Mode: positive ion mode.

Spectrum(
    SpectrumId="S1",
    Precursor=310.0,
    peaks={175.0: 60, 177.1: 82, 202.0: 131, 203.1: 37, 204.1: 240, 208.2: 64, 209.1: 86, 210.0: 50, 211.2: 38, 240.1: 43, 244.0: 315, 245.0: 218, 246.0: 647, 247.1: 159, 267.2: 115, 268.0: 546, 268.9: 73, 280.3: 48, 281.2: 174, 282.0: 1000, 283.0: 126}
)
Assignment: Reads as inorganic or metal-containing ion. This scan alone may not settle the call. (p = 0.78). It comes off at 1037 s. Energy setting: 35.

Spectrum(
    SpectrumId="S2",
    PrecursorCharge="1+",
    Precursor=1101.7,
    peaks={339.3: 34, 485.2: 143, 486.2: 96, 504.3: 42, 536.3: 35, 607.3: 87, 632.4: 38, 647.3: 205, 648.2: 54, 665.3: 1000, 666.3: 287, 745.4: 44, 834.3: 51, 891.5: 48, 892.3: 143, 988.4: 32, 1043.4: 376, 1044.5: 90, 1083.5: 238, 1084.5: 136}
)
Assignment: [M+H]+ of C60H92N8O11; a weak lead is Aureobasidin A, CCC(C)C1NC(=O)C2CCCN2C(=O)C(Cc2ccccc2)N(C)C(=O)C(Cc2ccccc2)NC(=O)C(C(C)C)N(C)C(=O)C(C(C)CC)OC(=O)C(C(C)(C)O)N(C)C(=O)C(CC(C)C)NC(=O)C(C(C)C)N(C)C1=O or something close to it. This scan alone may not settle the call. (p = 0.52). It comes off at 976 s. Energy setting: 35.
Possible structures for C60H92N8O11 [M+H]+ (probability): Aureobasidin A, CCC(C)C1NC(=O)C2CCCN2C(=O)C(Cc2ccccc2)N(C)C(=O)C(Cc2ccccc2)NC(=O)C(C(C)C)N(C)C(=O)C(C(C)CC)OC(=O)C(C(C)(C)O)N(C)C(=O)C(CC(C)C)NC(=O)C(C(C)C)N(C)C1=O 0.52; CCC(C)C1OC(=O)C(C(C)(C)O)N(C)C(=O)C(CC(C)C)NC(=O)C(C(C)C)N(C)C(=O)C(CC(C)C)NC(=O)C2CCCN2C(=O)C(Cc2ccccc2)N(C)C(=O)C(Cc2ccccc2)NC(=O)C(C(C)C)N(C)C1=O 0.04; other 0.44

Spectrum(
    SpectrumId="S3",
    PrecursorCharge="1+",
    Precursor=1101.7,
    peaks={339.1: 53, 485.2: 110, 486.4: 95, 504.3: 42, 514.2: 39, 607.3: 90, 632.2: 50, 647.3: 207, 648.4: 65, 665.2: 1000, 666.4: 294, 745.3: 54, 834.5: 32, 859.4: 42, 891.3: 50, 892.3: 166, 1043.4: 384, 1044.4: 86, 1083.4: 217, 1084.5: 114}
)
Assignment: [M+H]+ of C60H92N8O11; a weak lead is Aureobasidin A, CCC(C)C1NC(=O)C2CCCN2C(=O)C(Cc2ccccc2)N(C)C(=O)C(Cc2ccccc2)NC(=O)C(C(C)C)N(C)C(=O)C(C(C)CC)OC(=O)C(C(C)(C)O)N(C)C(=O)C(CC(C)C)NC(=O)C(C(C)C)N(C)C1=O or something close to it. This scan alone may not settle the call. (p = 0.52). It comes off at 1043 s. Energy setting: 35.
Possible structures for C60H92N8O11 [M+H]+ (probability): Aureobasidin A, CCC(C)C1NC(=O)C2CCCN2C(=O)C(Cc2ccccc2)N(C)C(=O)C(Cc2ccccc2)NC(=O)C(C(C)C)N(C)C(=O)C(C(C)CC)OC(=O)C(C(C)(C)O)N(C)C(=O)C(CC(C)C)NC(=O)C(C(C)C)N(C)C1=O 0.52; CCC(C)C1OC(=O)C(C(C)(C)O)N(C)C(=O)C(CC(C)C)NC(=O)C(C(C)C)N(C)C(=O)C(CC(C)C)NC(=O)C2CCCN2C(=O)C(Cc2ccccc2)N(C)C(=O)C(Cc2ccccc2)NC(=O)C(C(C)C)N(C)C1=O 0.04; other 0.44

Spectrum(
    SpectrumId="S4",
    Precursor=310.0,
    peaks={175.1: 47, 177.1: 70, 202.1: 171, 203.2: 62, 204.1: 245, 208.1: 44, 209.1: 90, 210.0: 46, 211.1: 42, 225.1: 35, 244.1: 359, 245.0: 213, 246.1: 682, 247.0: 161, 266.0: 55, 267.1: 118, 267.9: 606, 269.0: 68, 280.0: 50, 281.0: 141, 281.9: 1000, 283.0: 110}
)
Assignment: Reads as inorganic or metal-containing ion. This scan alone may not settle the call. (p = 0.78). It comes off at 1036 s. Energy setting: 35.

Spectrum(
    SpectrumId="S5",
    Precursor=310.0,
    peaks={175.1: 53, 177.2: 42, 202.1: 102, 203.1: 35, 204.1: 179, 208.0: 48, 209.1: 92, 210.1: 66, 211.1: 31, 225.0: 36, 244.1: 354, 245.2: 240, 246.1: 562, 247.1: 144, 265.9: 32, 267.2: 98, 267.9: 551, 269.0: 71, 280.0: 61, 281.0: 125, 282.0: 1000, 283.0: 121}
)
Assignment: Reads as inorganic or metal-containing ion. This scan alone may not settle the call. (p = 0.78). It comes off at 1034 s. Energy setting: 35.

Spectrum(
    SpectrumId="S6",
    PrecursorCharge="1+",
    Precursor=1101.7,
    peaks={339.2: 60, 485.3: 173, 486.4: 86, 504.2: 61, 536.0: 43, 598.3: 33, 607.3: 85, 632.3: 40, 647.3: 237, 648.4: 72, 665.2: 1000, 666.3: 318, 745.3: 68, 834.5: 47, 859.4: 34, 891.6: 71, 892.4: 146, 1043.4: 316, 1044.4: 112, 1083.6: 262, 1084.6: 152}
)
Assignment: [M+H]+ of C60H92N8O11; a weak lead is Aureobasidin A, CCC(C)C1NC(=O)C2CCCN2C(=O)C(Cc2ccccc2)N(C)C(=O)C(Cc2ccccc2)NC(=O)C(C(C)C)N(C)C(=O)C(C(C)CC)OC(=O)C(C(C)(C)O)N(C)C(=O)C(CC(C)C)NC(=O)C(C(C)C)N(C)C1=O or something close to it. This scan alone may not settle the call. (p = 0.52). It comes off at 994 s. Energy setting: 35.
Possible structures for C60H92N8O11 [M+H]+ (probability): Aureobasidin A, CCC(C)C1NC(=O)C2CCCN2C(=O)C(Cc2ccccc2)N(C)C(=O)C(Cc2ccccc2)NC(=O)C(C(C)C)N(C)C(=O)C(C(C)CC)OC(=O)C(C(C)(C)O)N(C)C(=O)C(CC(C)C)NC(=O)C(C(C)C)N(C)C1=O 0.52; CCC(C)C1OC(=O)C(C(C)(C)O)N(C)C(=O)C(CC(C)C)NC(=O)C(C(C)C)N(C)C(=O)C(CC(C)C)NC(=O)C2CCCN2C(=O)C(Cc2ccccc2)N(C)C(=O)C(Cc2ccccc2)NC(=O)C(C(C)C)N(C)C1=O 0.04; other 0.44

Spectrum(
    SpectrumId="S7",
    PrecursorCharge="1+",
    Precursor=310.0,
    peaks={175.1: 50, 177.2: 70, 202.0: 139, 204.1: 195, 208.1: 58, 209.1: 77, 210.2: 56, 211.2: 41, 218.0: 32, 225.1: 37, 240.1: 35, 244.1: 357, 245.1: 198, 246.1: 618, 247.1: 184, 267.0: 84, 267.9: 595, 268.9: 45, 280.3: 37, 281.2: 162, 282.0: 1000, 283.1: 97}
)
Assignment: Reads as inorganic or metal-containing ion. This scan alone may not settle the call. (p = 0.78). It comes off at 1039 s. Energy setting: 35.

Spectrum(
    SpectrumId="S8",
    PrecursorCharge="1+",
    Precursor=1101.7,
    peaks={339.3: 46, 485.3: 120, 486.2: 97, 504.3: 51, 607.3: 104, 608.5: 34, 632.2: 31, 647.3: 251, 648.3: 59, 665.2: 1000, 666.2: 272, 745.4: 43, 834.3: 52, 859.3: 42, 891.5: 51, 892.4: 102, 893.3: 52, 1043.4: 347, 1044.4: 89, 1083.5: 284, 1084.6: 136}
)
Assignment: [M+H]+ of C60H92N8O11; a weak lead is Aureobasidin A, CCC(C)C1NC(=O)C2CCCN2C(=O)C(Cc2ccccc2)N(C)C(=O)C(Cc2ccccc2)NC(=O)C(C(C)C)N(C)C(=O)C(C(C)CC)OC(=O)C(C(C)(C)O)N(C)C(=O)C(CC(C)C)NC(=O)C(C(C)C)N(C)C1=O or something close to it. This scan alone may not settle the call. (p = 0.52). It comes off at 901 s. Energy setting: 35.
Possible structures for C60H92N8O11 [M+H]+ (probability): Aureobasidin A, CCC(C)C1NC(=O)C2CCCN2C(=O)C(Cc2ccccc2)N(C)C(=O)C(Cc2ccccc2)NC(=O)C(C(C)C)N(C)C(=O)C(C(C)CC)OC(=O)C(C(C)(C)O)N(C)C(=O)C(CC(C)C)NC(=O)C(C(C)C)N(C)C1=O 0.52; CCC(C)C1OC(=O)C(C(C)(C)O)N(C)C(=O)C(CC(C)C)NC(=O)C(C(C)C)N(C)C(=O)C(CC(C)C)NC(=O)C2CCCN2C(=O)C(Cc2ccccc2)N(C)C(=O)C(Cc2ccccc2)NC(=O)C(C(C)C)N(C)C1=O 0.04; other 0.44

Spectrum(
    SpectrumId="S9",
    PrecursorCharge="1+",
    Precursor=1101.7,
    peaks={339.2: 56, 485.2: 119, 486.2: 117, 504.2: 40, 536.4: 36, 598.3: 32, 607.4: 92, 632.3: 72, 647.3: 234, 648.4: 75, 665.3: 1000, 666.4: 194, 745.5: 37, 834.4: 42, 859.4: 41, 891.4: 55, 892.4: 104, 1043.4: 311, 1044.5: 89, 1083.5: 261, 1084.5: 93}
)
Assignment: [M+H]+ of C60H92N8O11; a weak lead is Aureobasidin A, CCC(C)C1NC(=O)C2CCCN2C(=O)C(Cc2ccccc2)N(C)C(=O)C(Cc2ccccc2)NC(=O)C(C(C)C)N(C)C(=O)C(C(C)CC)OC(=O)C(C(C)(C)O)N(C)C(=O)C(CC(C)C)NC(=O)C(C(C)C)N(C)C1=O or something close to it. This scan alone may not settle the call. (p = 0.52). It comes off at 971 s. Energy setting: 35.
Possible structures for C60H92N8O11 [M+H]+ (probability): Aureobasidin A, CCC(C)C1NC(=O)C2CCCN2C(=O)C(Cc2ccccc2)N(C)C(=O)C(Cc2ccccc2)NC(=O)C(C(C)C)N(C)C(=O)C(C(C)CC)OC(=O)C(C(C)(C)O)N(C)C(=O)C(CC(C)C)NC(=O)C(C(C)C)N(C)C1=O 0.52; CCC(C)C1OC(=O)C(C(C)(C)O)N(C)C(=O)C(CC(C)C)NC(=O)C(C(C)C)N(C)C(=O)C(CC(C)C)NC(=O)C2CCCN2C(=O)C(Cc2ccccc2)N(C)C(=O)C(Cc2ccccc2)NC(=O)C(C(C)C)N(C)C1=O 0.04; other 0.44

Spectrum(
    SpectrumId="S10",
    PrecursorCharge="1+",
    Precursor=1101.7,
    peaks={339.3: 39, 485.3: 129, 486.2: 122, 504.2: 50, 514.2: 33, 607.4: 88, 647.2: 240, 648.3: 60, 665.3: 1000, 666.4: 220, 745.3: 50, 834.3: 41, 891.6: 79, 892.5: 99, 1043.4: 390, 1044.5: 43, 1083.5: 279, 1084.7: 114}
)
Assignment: [M+H]+ of C60H92N8O11; a weak lead is Aureobasidin A, CCC(C)C1NC(=O)C2CCCN2C(=O)C(Cc2ccccc2)N(C)C(=O)C(Cc2ccccc2)NC(=O)C(C(C)C)N(C)C(=O)C(C(C)CC)OC(=O)C(C(C)(C)O)N(C)C(=O)C(CC(C)C)NC(=O)C(C(C)C)N(C)C1=O or something close to it. (p = 0.56). It comes off at 975 s. Energy setting: 35.
Possible structures for C60H92N8O11 [M+H]+ (probability): Aureobasidin A, CCC(C)C1NC(=O)C2CCCN2C(=O)C(Cc2ccccc2)N(C)C(=O)C(Cc2ccccc2)NC(=O)C(C(C)C)N(C)C(=O)C(C(C)CC)OC(=O)C(C(C)(C)O)N(C)C(=O)C(CC(C)C)NC(=O)C(C(C)C)N(C)C1=O 0.56; other 0.44

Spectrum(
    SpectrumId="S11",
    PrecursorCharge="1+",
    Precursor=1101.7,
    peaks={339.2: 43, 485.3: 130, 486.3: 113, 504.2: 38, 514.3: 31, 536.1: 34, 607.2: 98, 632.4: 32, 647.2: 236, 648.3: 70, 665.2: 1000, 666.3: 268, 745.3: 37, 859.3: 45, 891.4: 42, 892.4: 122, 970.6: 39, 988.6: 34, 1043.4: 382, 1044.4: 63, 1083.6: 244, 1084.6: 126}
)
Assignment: [M+H]+ of C60H92N8O11; a weak lead is Aureobasidin A, CCC(C)C1NC(=O)C2CCCN2C(=O)C(Cc2ccccc2)N(C)C(=O)C(Cc2ccccc2)NC(=O)C(C(C)C)N(C)C(=O)C(C(C)CC)OC(=O)C(C(C)(C)O)N(C)C(=O)C(CC(C)C)NC(=O)C(C(C)C)N(C)C1=O or something close to it. This scan alone may not settle the call. (p = 0.52). It comes off at 971 s. Energy setting: 35.
Possible structures for C60H92N8O11 [M+H]+ (probability): Aureobasidin A, CCC(C)C1NC(=O)C2CCCN2C(=O)C(Cc2ccccc2)N(C)C(=O)C(Cc2ccccc2)NC(=O)C(C(C)C)N(C)C(=O)C(C(C)CC)OC(=O)C(C(C)(C)O)N(C)C(=O)C(CC(C)C)NC(=O)C(C(C)C)N(C)C1=O 0.52; CCC(C)C1OC(=O)C(C(C)(C)O)N(C)C(=O)C(CC(C)C)NC(=O)C(C(C)C)N(C)C(=O)C(CC(C)C)NC(=O)C2CCCN2C(=O)C(Cc2ccccc2)N(C)C(=O)C(Cc2ccccc2)NC(=O)C(C(C)C)N(C)C1=O 0.04; other 0.44

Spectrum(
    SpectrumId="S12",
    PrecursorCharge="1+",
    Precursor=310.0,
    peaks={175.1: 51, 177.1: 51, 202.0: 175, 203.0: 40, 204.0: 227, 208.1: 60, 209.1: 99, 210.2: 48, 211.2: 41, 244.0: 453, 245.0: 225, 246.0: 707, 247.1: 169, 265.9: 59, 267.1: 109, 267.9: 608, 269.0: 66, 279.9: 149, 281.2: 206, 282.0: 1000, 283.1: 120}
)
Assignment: Reads as inorganic or metal-containing ion. This scan alone may not settle the call. (p = 0.78). It comes off at 1032 s. Energy setting: 35.

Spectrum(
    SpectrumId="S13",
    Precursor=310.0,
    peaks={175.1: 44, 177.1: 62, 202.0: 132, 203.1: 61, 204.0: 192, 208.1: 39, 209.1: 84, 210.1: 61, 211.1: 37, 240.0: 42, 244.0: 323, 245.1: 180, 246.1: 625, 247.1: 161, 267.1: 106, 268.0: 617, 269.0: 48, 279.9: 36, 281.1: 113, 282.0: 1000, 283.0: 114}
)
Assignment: Reads as inorganic or metal-containing ion. (p = 0.80). It comes off at 1042 s. Energy setting: 35.

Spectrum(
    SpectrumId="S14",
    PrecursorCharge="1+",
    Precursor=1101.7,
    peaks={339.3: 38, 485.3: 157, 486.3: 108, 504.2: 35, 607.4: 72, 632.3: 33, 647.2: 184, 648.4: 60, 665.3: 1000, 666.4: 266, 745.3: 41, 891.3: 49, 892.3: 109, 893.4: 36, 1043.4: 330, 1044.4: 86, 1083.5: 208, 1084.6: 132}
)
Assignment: [M+H]+ of C60H92N8O11; a weak lead is Aureobasidin A, CCC(C)C1NC(=O)C2CCCN2C(=O)C(Cc2ccccc2)N(C)C(=O)C(Cc2ccccc2)NC(=O)C(C(C)C)N(C)C(=O)C(C(C)CC)OC(=O)C(C(C)(C)O)N(C)C(=O)C(CC(C)C)NC(=O)C(C(C)C)N(C)C1=O or something close to it. This scan alone may not settle the call. (p = 0.52). It comes off at 988 s. Energy setting: 35.
Possible structures for C60H92N8O11 [M+H]+ (probability): Aureobasidin A, CCC(C)C1NC(=O)C2CCCN2C(=O)C(Cc2ccccc2)N(C)C(=O)C(Cc2ccccc2)NC(=O)C(C(C)C)N(C)C(=O)C(C(C)CC)OC(=O)C(C(C)(C)O)N(C)C(=O)C(CC(C)C)NC(=O)C(C(C)C)N(C)C1=O 0.52; CCC(C)C1OC(=O)C(C(C)(C)O)N(C)C(=O)C(CC(C)C)NC(=O)C(C(C)C)N(C)C(=O)C(CC(C)C)NC(=O)C2CCCN2C(=O)C(Cc2ccccc2)N(C)C(=O)C(Cc2ccccc2)NC(=O)C(C(C)C)N(C)C1=O 0.04; other 0.44

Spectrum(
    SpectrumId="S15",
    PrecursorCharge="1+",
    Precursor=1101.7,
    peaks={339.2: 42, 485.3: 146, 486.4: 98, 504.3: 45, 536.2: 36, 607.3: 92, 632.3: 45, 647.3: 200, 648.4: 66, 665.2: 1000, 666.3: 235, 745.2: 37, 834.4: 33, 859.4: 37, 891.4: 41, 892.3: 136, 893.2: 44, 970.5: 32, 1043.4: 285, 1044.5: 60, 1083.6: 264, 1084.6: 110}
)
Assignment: [M+H]+ of C60H92N8O11; a weak lead is Aureobasidin A, CCC(C)C1NC(=O)C2CCCN2C(=O)C(Cc2ccccc2)N(C)C(=O)C(Cc2ccccc2)NC(=O)C(C(C)C)N(C)C(=O)C(C(C)CC)OC(=O)C(C(C)(C)O)N(C)C(=O)C(CC(C)C)NC(=O)C(C(C)C)N(C)C1=O or something close to it. (p = 0.56). It comes off at 899 s. Energy setting: 35.
Possible structures for C60H92N8O11 [M+H]+ (probability): Aureobasidin A, CCC(C)C1NC(=O)C2CCCN2C(=O)C(Cc2ccccc2)N(C)C(=O)C(Cc2ccccc2)NC(=O)C(C(C)C)N(C)C(=O)C(C(C)CC)OC(=O)C(C(C)(C)O)N(C)C(=O)C(CC(C)C)NC(=O)C(C(C)C)N(C)C1=O 0.56; other 0.44

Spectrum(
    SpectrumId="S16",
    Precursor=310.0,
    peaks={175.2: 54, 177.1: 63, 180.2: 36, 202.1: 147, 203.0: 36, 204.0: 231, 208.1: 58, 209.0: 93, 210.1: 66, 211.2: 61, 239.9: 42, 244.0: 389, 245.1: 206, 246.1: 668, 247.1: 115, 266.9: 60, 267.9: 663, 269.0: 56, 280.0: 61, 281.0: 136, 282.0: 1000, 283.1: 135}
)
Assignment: Reads as inorganic or metal-containing ion. This scan alone may not settle the call. (p = 0.78). It comes off at 1042 s. Energy setting: 35.

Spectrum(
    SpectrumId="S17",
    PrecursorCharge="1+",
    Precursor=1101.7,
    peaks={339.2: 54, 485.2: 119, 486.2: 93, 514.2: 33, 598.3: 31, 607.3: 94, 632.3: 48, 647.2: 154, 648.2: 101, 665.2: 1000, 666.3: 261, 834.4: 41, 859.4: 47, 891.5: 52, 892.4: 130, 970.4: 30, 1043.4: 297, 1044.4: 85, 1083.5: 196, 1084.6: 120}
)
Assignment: [M+H]+ of C60H92N8O11; a weak lead is Aureobasidin A, CCC(C)C1NC(=O)C2CCCN2C(=O)C(Cc2ccccc2)N(C)C(=O)C(Cc2ccccc2)NC(=O)C(C(C)C)N(C)C(=O)C(C(C)CC)OC(=O)C(C(C)(C)O)N(C)C(=O)C(CC(C)C)NC(=O)C(C(C)C)N(C)C1=O or something close to it. This scan alone may not settle the call. (p = 0.52). It comes off at 1038 s. Energy setting: 35.
Possible structures for C60H92N8O11 [M+H]+ (probability): Aureobasidin A, CCC(C)C1NC(=O)C2CCCN2C(=O)C(Cc2ccccc2)N(C)C(=O)C(Cc2ccccc2)NC(=O)C(C(C)C)N(C)C(=O)C(C(C)CC)OC(=O)C(C(C)(C)O)N(C)C(=O)C(CC(C)C)NC(=O)C(C(C)C)N(C)C1=O 0.52; CCC(C)C1OC(=O)C(C(C)(C)O)N(C)C(=O)C(CC(C)C)NC(=O)C(C(C)C)N(C)C(=O)C(CC(C)C)NC(=O)C2CCCN2C(=O)C(Cc2ccccc2)N(C)C(=O)C(Cc2ccccc2)NC(=O)C(C(C)C)N(C)C1=O 0.04; other 0.44

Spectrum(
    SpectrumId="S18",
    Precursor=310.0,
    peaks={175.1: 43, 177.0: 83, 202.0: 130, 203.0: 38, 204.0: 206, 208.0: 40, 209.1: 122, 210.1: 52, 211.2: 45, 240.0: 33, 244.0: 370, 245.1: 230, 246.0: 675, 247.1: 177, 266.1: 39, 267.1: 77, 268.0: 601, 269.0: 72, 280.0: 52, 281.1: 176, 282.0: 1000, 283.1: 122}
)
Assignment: Reads as inorganic or metal-containing ion. This scan alone may not settle the call. (p = 0.78). It comes off at 1041 s. Energy setting: 35.

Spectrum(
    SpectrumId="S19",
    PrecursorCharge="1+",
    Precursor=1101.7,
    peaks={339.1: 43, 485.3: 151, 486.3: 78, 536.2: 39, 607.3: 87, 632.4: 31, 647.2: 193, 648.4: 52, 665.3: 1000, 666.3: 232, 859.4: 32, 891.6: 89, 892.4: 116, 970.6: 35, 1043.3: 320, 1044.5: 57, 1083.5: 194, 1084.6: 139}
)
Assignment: [M+H]+ of C60H92N8O11; a weak lead is Aureobasidin A, CCC(C)C1NC(=O)C2CCCN2C(=O)C(Cc2ccccc2)N(C)C(=O)C(Cc2ccccc2)NC(=O)C(C(C)C)N(C)C(=O)C(C(C)CC)OC(=O)C(C(C)(C)O)N(C)C(=O)C(CC(C)C)NC(=O)C(C(C)C)N(C)C1=O or something close to it. This scan alone may not settle the call. (p = 0.52). It comes off at 900 s. Energy setting: 35.
Possible structures for C60H92N8O11 [M+H]+ (probability): Aureobasidin A, CCC(C)C1NC(=O)C2CCCN2C(=O)C(Cc2ccccc2)N(C)C(=O)C(Cc2ccccc2)NC(=O)C(C(C)C)N(C)C(=O)C(C(C)CC)OC(=O)C(C(C)(C)O)N(C)C(=O)C(CC(C)C)NC(=O)C(C(C)C)N(C)C1=O 0.52; CCC(C)C1OC(=O)C(C(C)(C)O)N(C)C(=O)C(CC(C)C)NC(=O)C(C(C)C)N(C)C(=O)C(CC(C)C)NC(=O)C2CCCN2C(=O)C(Cc2ccccc2)N(C)C(=O)C(Cc2ccccc2)NC(=O)C(C(C)C)N(C)C1=O 0.04; other 0.44

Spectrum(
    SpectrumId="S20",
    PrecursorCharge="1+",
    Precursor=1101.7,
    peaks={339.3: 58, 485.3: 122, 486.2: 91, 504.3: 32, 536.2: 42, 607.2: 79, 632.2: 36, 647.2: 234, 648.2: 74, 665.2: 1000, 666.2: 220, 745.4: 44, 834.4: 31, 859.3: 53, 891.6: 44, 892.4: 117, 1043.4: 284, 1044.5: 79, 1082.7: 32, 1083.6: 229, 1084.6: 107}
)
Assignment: [M+H]+ of C60H92N8O11; a weak lead is Aureobasidin A, CCC(C)C1NC(=O)C2CCCN2C(=O)C(Cc2ccccc2)N(C)C(=O)C(Cc2ccccc2)NC(=O)C(C(C)C)N(C)C(=O)C(C(C)CC)OC(=O)C(C(C)(C)O)N(C)C(=O)C(CC(C)C)NC(=O)C(C(C)C)N(C)C1=O or something close to it. (p = 0.56). It comes off at 1029 s. Energy setting: 35.
Possible structures for C60H92N8O11 [M+H]+ (probability): Aureobasidin A, CCC(C)C1NC(=O)C2CCCN2C(=O)C(Cc2ccccc2)N(C)C(=O)C(Cc2ccccc2)NC(=O)C(C(C)C)N(C)C(=O)C(C(C)CC)OC(=O)C(C(C)(C)O)N(C)C(=O)C(CC(C)C)NC(=O)C(C(C)C)N(C)C1=O 0.56; other 0.44

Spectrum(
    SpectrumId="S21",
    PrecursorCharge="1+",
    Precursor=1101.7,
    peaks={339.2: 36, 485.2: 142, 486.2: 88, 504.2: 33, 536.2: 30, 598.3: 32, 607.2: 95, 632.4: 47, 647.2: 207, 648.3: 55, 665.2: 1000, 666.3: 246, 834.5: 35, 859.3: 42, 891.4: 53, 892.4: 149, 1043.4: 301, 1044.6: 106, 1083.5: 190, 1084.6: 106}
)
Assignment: [M+H]+ of C60H92N8O11; a weak lead is Aureobasidin A, CCC(C)C1NC(=O)C2CCCN2C(=O)C(Cc2ccccc2)N(C)C(=O)C(Cc2ccccc2)NC(=O)C(C(C)C)N(C)C(=O)C(C(C)CC)OC(=O)C(C(C)(C)O)N(C)C(=O)C(CC(C)C)NC(=O)C(C(C)C)N(C)C1=O or something close to it. (p = 0.56). It comes off at 1005 s. Energy setting: 35.

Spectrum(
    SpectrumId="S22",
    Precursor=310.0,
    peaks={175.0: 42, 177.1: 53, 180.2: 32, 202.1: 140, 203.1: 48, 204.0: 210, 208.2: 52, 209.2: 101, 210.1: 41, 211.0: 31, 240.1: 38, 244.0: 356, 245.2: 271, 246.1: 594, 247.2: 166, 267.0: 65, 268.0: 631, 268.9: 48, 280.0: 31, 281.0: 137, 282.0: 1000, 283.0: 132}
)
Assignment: Reads as inorganic or metal-containing ion. This scan alone may not settle the call. (p = 0.78). It comes off at 1035 s. Energy setting: 35.

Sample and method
Listed for the study as a whole: Arabidopsis thaliana, blank sample
Instrument: LTQ-FT (Thermo Fisher Scientific)
This injection: tissue: leaf; genotype: wild-type; organism: Arabidopsis thaliana; ecotype: Col-0
Dataset: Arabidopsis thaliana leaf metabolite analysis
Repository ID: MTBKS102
